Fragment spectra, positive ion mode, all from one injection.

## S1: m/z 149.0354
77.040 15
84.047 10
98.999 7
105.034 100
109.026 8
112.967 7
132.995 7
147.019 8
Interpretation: Tentative formulas, best first: C7H5N2O2+, score 0.61. The first would be C7H4N2O2 as [M+H]+. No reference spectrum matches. Retention 1.7 min.

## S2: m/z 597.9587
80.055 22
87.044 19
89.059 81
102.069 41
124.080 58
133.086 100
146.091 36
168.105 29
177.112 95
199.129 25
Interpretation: Low-mass fragments fit 146.091 C5H12N3O2+, 89.059 C4H9O2+, 87.044 C4H7O2+. No confident formula. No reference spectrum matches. Retention 4.2 min.

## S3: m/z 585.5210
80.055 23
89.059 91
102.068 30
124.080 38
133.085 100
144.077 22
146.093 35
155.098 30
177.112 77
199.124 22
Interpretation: Low-mass fragments fit 89.059 C4H9O2+. No confident formula. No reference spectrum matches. Retention 4.3 min.

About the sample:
Organism or sample type: Homo sapiens
MS platform: impact
This injection: material: feces; time: day 6; method: C18 reverse phase, ESI positive, Maxis Impact HD; extract: ethanol-water (9:1); clinical group: healthy
Project: Malawi Legume Study
Keywords: Stool, metabolomics
MassIVE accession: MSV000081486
